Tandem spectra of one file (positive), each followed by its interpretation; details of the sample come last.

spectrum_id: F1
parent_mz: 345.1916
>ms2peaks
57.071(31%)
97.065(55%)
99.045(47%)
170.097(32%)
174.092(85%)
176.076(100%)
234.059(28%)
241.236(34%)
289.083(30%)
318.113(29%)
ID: Small ions: 99.045 C5H7O2+, 97.065 C6H9O+, 57.071 C4H9+. tR 21.8 min.

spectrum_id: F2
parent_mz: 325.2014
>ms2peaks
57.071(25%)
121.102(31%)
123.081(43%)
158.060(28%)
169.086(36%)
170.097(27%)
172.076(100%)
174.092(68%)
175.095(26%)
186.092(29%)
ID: Small ions: 123.081 C8H11O+, 121.102 C9H13+, 57.071 C4H9+. tR 21.8 min.

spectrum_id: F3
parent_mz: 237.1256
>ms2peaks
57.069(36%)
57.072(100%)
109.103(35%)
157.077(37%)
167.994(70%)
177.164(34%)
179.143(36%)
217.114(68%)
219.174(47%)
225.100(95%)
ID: Unassigned. tR 21.8 min.

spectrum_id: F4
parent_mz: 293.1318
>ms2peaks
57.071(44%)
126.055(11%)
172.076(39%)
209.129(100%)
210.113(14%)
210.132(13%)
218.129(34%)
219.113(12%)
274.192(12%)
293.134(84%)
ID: Small ions: 57.071 C4H9+. Candidate ion formulas, none certain: C15H21N2O2S+ (score 0.46, explains 64%). tR 21.8 min.

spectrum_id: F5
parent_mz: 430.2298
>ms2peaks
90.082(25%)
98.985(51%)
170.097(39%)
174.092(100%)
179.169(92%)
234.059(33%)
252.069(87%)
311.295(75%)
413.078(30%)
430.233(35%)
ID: No annotation. tR 21.8 min.

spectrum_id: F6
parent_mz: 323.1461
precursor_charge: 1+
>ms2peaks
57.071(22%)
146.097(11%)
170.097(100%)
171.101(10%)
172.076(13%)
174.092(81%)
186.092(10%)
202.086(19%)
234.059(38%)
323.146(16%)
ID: Small ions: 146.097 C10H12N+, 57.071 C4H9+. tR 21.8 min.

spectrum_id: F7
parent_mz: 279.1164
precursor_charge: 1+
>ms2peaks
157.089(36%) C11H11N+•
158.095(6%)
170.097(5%)
171.104(13%)
172.076(39%) C11H10NO+
172.110(7%)
173.082(8%)
264.093(49%) C13H16N2O2S+•
265.098(12%)
279.117(100%) precursor
ID: Tentatively 5-(dimethylamino)-N,N-dimethylnaphthalene-1-sulfonamide, CN(C)c1cccc2c(S(=O)(=O)N(C)C)cccc12 or a related isomer (C14H18N2O2S, [M+H]+). Class: Naphthalenes. Estimated probability 0.51. tR 21.8 min.
Candidates for C14H18N2O2S [M+H]+, with the chance of each: 5-(dimethylamino)-N,N-dimethylnaphthalene-1-sulfonamide, CN(C)c1cccc2c(S(=O)(=O)N(C)C)cccc12 18% | 5-(dimethylamino)-N-ethylnaphthalene-1-sulfonamide, CCNS(=O)(=O)c1cccc2c(N(C)C)cccc12 18% | not listed 64%

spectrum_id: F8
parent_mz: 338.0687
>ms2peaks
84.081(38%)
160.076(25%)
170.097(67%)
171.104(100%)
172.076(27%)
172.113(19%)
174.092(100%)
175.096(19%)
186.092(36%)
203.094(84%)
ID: Small ions: 172.113 C12H14N+, 84.081 C5H10N+. Often a marker: 84.081 (lysine or pipecolate immonium); isomers are possible. tR 21.8 min.

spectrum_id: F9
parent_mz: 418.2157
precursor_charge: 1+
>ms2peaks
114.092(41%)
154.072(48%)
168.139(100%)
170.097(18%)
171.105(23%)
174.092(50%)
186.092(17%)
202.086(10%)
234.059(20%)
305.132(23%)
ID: Small ions: 114.092 C6H12NO+. tR 21.8 min.

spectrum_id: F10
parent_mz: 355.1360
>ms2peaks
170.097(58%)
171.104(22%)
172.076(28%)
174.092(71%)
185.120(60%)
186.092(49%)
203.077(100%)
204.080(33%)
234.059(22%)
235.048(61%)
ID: No confident match or formula. tR 21.8 min.

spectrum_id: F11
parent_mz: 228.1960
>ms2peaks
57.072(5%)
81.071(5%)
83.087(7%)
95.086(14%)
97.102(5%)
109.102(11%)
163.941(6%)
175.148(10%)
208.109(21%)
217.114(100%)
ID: The ion is C13H26NO2+. Much of the strong signal is not assigned to this ion. tR 21.8 min.

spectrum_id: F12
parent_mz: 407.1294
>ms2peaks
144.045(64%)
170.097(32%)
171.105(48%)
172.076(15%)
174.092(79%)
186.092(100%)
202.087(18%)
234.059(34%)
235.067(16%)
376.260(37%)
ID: Candidate ion formulas, none certain: C21H25Cl2N2O2+ (score 0.28, explains 88%). tR 21.9 min.

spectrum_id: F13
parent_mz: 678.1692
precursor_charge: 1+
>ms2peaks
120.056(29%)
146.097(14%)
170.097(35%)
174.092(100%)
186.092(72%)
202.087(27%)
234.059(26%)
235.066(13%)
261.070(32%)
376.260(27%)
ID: Small ions: 146.097 C10H12N+, 120.056 C6H6N3+. tR 21.9 min.

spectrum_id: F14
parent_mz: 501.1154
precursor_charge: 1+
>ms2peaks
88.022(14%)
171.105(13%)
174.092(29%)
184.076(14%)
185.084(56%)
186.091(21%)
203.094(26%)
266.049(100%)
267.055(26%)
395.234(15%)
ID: Candidate ion formulas, none certain: C24H25N2O6S2+ (score 0.09, explains 87%). tR 21.9 min.

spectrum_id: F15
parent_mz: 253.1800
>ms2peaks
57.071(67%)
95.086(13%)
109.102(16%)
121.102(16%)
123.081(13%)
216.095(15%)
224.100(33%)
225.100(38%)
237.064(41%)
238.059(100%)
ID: Likely formula C15H24O3 ([M+H]+, ion C15H25O3+). tR 21.9 min.

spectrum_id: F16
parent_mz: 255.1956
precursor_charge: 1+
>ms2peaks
57.071(30%) C4H9+
88.022(100%)
95.086(22%) C7H11+
107.086(20%) C8H11+
109.102(36%) C8H13+
121.102(23%) C9H13+
179.143(19%) C12H19O+
191.180(32%) C14H23+
219.175(20%) C15H23O+
237.185(27%) C15H25O2+
ID: Likely formula C15H26O3 ([M+H]+, ion C15H27O3+). Estimated probability 0.76. tR 21.9 min.

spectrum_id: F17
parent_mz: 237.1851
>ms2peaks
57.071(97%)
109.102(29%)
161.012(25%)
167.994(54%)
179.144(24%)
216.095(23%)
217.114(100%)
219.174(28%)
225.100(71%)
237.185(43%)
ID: The ion is C15H25O2+. tR 21.9 min.

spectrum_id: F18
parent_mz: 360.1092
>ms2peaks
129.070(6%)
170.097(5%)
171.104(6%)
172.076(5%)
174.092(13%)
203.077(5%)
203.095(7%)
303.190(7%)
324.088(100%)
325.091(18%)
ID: Precursor loses 2 H2O to 324.088. Small ions: 129.070 C10H9+. tR 21.9 min.

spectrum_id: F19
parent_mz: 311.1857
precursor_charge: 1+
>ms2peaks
57.071(19%) C4H9+
109.102(10%) C8H13+
123.081(19%) C8H11O+
172.076(33%)
174.092(14%)
186.092(13%)
209.118(100%) C12H17O3+
237.061(11%)
237.112(60%) C13H17O4+
303.087(11%)
ID: Tentative composition C17H27O5+. Estimated probability 0.82. tR 21.9 min.

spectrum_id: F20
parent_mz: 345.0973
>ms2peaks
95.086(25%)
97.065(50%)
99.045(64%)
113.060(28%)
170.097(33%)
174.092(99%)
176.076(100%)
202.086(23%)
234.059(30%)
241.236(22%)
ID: Small ions: 113.060 C6H9O2+, 99.045 C5H7O2+, 97.065 C6H9O+, 95.086 C7H11+. tR 21.9 min.

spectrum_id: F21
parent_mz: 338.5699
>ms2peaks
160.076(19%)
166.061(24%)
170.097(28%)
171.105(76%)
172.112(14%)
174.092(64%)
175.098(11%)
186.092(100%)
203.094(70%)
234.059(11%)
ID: Unknown. tR 21.9 min.

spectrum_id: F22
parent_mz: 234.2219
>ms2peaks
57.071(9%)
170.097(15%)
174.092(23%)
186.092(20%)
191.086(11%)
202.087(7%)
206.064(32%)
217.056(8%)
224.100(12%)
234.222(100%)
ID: Tentative composition C16H28N+. tR 21.9 min.

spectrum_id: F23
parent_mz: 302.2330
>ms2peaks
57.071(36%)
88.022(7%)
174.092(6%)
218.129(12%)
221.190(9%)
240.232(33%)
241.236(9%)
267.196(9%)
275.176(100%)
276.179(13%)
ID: Tentative composition C16H32NO4+. tR 21.9 min.

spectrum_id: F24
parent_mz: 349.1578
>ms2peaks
70.066(60%) C4H8N+
170.097(100%)
171.104(38%)
172.076(44%) C11H10NO+
174.092(67%)
186.092(44%) C12H12NO+
234.059(45%) C12H12NO2S+
291.116(26%) C15H19N2O2S+
303.116(26%)
349.158(27%) precursor
ID: Likely formula C18H24N2O3S ([M+H]+, ion C18H25N2O3S+). Estimated probability 0.73. tR 21.9 min.

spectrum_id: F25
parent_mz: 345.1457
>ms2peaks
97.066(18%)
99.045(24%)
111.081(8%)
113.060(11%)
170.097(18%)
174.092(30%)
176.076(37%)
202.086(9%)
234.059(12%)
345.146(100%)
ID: Small ions: 113.060 C6H9O2+, 111.081 C7H11O+, 99.045 C5H7O2+, 97.066 C6H9O+. tR 21.9 min.

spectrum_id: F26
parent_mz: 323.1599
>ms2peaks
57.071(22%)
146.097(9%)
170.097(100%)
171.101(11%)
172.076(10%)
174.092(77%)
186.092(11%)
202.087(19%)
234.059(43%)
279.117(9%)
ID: Small ions: 146.097 C10H12N+, 57.071 C4H9+. tR 21.9 min.

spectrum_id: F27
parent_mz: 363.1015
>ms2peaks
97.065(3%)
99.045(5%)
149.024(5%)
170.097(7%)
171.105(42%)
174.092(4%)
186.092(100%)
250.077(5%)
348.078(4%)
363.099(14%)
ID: Candidate ion formulas, none certain: C17H19N2O5S+ (score 0.81, explains 93%). If right, neutral C17H18N2O5S, [M+H]+. If C17H19N2O5S+: assigned ions: 186.092 C12H12NO+, 149.024 C8H5O3+, 99.045 C5H7O2+. tR 21.9 min.

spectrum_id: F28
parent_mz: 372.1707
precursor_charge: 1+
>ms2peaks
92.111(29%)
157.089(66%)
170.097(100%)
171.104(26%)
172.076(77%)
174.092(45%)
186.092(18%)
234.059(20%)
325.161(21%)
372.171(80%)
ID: Reads as calcium adduct ion (CaC13H33N2O5Cl+). Estimated probability 0.51. tR 21.9 min.

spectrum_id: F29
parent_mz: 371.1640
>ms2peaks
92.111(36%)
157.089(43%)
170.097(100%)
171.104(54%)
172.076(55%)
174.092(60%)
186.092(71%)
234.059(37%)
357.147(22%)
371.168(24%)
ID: Unassigned. tR 21.9 min.

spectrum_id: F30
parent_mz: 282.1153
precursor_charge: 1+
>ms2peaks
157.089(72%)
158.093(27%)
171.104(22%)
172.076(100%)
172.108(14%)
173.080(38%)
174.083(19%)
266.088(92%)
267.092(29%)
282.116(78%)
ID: Tentative composition C14H20NO3S+. Another ion of the same compound would help confirm this. tR 21.9 min.

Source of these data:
Source given for the study: environmental samples
Run details: material: fracking fluid; method: amino acid targeted analysis
Title: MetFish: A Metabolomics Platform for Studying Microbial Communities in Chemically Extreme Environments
Tags: metabolomics, high-salt samples, microbial communities
